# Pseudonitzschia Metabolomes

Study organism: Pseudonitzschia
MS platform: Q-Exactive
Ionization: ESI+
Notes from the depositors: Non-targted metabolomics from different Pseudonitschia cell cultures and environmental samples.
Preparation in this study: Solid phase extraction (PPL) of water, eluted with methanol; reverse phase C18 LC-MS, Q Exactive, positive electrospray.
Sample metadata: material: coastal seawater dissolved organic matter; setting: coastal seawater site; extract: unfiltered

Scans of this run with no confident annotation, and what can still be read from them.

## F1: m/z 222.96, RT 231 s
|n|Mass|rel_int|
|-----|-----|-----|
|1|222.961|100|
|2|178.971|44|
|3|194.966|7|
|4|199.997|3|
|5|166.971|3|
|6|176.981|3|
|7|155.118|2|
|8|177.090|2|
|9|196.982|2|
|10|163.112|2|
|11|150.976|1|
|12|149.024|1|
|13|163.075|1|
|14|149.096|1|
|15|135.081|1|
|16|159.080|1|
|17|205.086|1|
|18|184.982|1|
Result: Reads as inorganic or metal-containing ion.

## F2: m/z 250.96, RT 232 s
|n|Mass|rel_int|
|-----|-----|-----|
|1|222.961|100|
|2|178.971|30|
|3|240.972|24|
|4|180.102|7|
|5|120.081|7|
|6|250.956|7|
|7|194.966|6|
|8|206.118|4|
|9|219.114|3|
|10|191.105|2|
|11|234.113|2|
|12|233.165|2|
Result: Reads as inorganic or metal-containing ion.

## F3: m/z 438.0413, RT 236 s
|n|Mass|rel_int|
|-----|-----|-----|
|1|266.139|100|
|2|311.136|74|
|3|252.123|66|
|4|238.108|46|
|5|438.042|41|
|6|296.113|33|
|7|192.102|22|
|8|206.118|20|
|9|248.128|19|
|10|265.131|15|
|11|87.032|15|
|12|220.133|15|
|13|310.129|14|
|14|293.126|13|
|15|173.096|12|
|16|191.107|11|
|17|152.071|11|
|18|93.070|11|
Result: By mass alone: 152.071 C8H10NO2+, 93.070 C7H9+.

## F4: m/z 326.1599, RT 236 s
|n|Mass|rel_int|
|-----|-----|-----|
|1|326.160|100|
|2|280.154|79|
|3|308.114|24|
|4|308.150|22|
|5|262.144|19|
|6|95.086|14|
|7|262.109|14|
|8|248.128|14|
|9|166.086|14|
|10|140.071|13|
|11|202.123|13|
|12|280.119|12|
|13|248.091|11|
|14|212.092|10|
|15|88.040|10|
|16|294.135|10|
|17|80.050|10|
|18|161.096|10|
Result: By mass alone: 140.071 C7H10NO2+, 95.086 C7H11+, 88.040 C3H6NO2+, 80.050 C5H6N+.

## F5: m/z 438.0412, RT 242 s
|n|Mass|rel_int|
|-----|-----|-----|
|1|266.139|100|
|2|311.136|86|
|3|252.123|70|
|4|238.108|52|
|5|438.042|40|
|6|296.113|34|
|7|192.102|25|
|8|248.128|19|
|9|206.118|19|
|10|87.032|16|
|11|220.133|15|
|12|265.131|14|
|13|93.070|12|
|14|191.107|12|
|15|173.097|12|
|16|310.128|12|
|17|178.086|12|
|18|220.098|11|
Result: By mass alone: 93.070 C7H9+.

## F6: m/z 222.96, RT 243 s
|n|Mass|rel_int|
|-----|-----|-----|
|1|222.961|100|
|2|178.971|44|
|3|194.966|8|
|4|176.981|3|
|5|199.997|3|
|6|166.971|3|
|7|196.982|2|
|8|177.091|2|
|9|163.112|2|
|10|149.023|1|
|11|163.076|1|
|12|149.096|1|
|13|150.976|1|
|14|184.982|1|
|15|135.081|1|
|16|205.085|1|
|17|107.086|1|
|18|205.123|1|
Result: Reads as inorganic or metal-containing ion.

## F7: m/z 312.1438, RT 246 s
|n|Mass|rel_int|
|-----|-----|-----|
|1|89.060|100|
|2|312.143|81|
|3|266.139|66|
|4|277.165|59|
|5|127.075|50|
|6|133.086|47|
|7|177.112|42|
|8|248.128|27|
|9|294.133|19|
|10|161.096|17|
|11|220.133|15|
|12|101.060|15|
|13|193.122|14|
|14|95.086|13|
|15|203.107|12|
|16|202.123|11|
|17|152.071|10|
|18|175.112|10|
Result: By mass alone: 95.086 C7H11+, 89.060 C4H9O2+.

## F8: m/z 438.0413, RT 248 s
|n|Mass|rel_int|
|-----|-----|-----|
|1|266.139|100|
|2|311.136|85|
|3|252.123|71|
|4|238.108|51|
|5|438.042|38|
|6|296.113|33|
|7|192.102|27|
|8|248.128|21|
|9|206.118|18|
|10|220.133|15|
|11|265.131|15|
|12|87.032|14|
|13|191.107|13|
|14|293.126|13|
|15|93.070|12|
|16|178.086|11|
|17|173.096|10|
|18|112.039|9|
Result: By mass alone: 112.039 C5H6NO2+, 93.070 C7H9+.

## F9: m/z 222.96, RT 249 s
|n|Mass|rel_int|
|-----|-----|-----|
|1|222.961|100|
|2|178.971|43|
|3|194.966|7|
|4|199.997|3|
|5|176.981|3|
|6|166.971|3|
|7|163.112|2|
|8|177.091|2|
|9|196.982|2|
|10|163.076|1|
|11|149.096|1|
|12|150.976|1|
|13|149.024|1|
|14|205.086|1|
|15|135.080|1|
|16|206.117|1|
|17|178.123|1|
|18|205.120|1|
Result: Reads as inorganic or metal-containing ion.

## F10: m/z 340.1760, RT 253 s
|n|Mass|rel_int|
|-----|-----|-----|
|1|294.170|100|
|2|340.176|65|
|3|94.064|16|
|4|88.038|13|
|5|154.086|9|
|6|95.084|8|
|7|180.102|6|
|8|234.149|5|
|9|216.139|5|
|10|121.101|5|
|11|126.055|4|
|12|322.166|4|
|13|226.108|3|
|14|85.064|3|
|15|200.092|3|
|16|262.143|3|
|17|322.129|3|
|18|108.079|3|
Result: No confident match or formula.

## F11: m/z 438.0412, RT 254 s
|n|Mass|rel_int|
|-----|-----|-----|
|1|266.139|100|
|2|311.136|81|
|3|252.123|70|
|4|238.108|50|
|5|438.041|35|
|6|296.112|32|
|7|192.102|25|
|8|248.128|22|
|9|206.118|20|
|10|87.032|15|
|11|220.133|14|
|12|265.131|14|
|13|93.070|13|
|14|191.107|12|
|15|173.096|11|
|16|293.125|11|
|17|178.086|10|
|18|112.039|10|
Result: By mass alone: 112.039 C5H6NO2+, 93.070 C7H9+.

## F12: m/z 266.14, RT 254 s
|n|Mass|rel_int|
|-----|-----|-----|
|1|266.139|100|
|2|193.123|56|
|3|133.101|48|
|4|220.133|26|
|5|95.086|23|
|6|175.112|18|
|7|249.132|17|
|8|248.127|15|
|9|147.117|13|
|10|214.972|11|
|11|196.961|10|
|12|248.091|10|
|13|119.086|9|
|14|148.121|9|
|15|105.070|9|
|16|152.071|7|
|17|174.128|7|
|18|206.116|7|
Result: By mass alone: 174.128 C12H16N+, 147.117 C11H15+, 133.101 C10H13+, 119.086 C9H11+, 105.070 C8H9+, 95.086 C7H11+.

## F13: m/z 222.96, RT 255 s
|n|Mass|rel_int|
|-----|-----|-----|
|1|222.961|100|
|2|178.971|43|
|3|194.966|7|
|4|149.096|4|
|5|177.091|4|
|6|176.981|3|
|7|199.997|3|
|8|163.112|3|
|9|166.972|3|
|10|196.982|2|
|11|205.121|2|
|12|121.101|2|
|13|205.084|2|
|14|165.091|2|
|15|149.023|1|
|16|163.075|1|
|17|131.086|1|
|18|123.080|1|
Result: Reads as inorganic or metal-containing ion. This scan alone may not settle the call.

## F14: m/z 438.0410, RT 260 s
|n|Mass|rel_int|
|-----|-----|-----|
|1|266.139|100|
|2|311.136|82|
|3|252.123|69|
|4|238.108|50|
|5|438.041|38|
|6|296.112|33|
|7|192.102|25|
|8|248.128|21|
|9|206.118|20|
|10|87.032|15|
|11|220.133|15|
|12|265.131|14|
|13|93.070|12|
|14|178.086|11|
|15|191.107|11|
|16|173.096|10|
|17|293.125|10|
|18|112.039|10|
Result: By mass alone: 112.039 C5H6NO2+, 93.070 C7H9+.

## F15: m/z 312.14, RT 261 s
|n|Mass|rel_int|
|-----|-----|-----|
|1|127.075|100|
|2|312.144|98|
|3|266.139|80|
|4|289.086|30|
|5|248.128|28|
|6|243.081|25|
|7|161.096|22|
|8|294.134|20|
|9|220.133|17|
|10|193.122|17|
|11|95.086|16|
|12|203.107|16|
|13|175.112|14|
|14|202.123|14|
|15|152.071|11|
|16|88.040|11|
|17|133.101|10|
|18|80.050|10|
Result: By mass alone: 133.101 C10H13+, 95.086 C7H11+, 88.040 C3H6NO2+, 80.050 C5H6N+.
